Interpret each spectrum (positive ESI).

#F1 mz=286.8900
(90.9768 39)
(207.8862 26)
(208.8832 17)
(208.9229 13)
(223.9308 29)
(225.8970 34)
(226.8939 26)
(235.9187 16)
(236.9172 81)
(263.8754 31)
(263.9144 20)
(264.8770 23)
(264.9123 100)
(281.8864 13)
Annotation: Reads as inorganic or metal-containing ion. This scan alone may not settle the call. tR 0.6 min.

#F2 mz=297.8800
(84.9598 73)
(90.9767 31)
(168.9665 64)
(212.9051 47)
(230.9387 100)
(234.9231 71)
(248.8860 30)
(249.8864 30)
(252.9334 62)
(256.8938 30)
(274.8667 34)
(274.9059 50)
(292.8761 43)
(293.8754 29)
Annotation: Reads as inorganic or metal-containing ion. tR 0.6 min.

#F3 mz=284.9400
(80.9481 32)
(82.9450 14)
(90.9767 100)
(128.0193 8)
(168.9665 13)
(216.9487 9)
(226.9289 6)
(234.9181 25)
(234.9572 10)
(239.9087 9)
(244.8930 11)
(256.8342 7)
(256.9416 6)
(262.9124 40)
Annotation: Reads as inorganic or metal-containing ion. tR 0.6 min.

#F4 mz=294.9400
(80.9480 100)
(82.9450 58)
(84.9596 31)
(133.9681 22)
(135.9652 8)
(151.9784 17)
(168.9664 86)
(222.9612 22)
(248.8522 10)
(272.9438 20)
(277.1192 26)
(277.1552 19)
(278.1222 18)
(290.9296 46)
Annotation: Reads as inorganic or metal-containing ion. This scan alone may not settle the call. tR 0.6 min.

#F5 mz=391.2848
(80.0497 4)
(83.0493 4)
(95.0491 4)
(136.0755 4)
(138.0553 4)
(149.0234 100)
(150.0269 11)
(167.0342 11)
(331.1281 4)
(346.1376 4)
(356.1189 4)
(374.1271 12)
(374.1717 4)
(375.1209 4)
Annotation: Tentatively Dioctyl Phthalate, CCCCCCCCOC(=O)c1ccccc1C(=O)OCCCCCCCC or a related isomer (C24H38O4, [M+H]+). tR 0.6 min.
Peak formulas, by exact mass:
167.0342 C8H7O4+
149.0234 C8H5O3+
95.0491 C6H7O+
83.0493 C5H7O+

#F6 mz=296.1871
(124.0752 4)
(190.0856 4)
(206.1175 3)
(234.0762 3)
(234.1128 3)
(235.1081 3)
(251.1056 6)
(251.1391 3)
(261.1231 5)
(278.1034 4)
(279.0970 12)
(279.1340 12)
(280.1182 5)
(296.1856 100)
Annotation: No formula scored well. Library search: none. tR 0.7 min.

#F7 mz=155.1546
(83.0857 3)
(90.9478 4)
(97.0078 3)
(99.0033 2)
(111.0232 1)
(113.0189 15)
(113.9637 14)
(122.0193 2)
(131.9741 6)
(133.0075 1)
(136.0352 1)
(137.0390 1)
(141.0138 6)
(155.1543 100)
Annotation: Ion formula probably C9H19N2+. This scan alone may not settle the call. tR 0.7 min.

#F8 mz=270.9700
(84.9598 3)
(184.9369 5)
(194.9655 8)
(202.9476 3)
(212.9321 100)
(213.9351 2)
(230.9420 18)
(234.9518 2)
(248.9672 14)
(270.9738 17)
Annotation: Reads as inorganic or metal-containing ion. tR 0.8 min.

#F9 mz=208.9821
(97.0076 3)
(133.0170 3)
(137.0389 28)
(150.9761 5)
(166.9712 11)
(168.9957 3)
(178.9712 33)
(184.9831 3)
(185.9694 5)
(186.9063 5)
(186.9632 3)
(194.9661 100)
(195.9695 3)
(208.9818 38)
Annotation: Reads as inorganic or metal-containing ion. tR 0.8 min.

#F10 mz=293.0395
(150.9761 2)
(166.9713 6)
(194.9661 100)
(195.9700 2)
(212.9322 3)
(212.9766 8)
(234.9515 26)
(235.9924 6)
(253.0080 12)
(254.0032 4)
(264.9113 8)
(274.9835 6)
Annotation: Reads as inorganic or metal-containing ion. tR 0.8 min.

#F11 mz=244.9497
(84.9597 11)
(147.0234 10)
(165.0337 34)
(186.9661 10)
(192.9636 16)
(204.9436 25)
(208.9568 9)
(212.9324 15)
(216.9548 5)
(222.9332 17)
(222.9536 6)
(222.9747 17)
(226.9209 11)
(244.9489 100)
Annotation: Neutral losses: CO to 216.9548. No formula scored well. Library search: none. tR 0.8 min.

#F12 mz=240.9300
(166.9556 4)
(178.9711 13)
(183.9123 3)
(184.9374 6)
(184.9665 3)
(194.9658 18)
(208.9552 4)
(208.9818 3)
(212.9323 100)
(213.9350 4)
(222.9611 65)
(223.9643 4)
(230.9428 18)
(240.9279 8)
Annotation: Reads as inorganic or metal-containing ion. tR 0.8 min.

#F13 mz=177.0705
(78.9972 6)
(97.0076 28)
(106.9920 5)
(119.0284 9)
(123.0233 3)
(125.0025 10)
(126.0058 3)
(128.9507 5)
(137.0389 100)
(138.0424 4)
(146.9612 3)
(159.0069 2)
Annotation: Tentative formulas, best first: C14H9+ (28% of fragment height). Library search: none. tR 0.9 min.

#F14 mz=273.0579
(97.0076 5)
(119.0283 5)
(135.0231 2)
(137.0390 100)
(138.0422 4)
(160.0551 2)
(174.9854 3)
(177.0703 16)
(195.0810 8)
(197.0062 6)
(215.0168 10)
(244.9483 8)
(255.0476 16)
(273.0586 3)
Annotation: Neutral losses: H2O to 255.0476. Tentative formulas, best first: C15H13O3S+ (72% of fragment height); C7H17N2O5S2+ (87% of fragment height). The first would be C15H12O3S as [M+H]+. If C15H13O3S+: fragments: 255.0476 C15H11O2S+, 215.0168 C12H7O2S+, 195.0810 C14H11O+, 177.0703 C14H9+. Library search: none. tR 0.9 min.

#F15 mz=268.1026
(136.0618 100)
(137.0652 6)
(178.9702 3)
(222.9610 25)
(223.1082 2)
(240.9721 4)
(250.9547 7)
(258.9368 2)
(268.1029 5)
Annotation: [M+H]+ of C10H13N5O4; best candidate, uncertain: Adenosine, Nc1ncnc2c1ncn2C1OC(CO)C(O)C1O. This scan alone may not settle the call. tR 0.9 min.
Chance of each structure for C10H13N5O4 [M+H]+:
Adenosine, Nc1ncnc2c1ncn2C1OC(CO)C(O)C1O: 0.59
other: 0.41
Peak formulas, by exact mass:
268.1029 precursor
136.0618 C5H6N5+

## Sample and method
Source given for the study: environmental samples
Acquired on: Q Exactive
Study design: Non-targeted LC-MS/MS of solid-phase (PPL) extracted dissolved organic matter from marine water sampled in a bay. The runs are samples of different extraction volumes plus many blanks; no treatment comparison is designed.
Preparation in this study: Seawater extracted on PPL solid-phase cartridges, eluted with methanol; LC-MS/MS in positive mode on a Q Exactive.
Run details: material: seawater dissolved organic matter; method: positive mode; extract: PPL solid-phase extraction
Project: Marine DOM Hawaii K-Bay Survey
Keywords: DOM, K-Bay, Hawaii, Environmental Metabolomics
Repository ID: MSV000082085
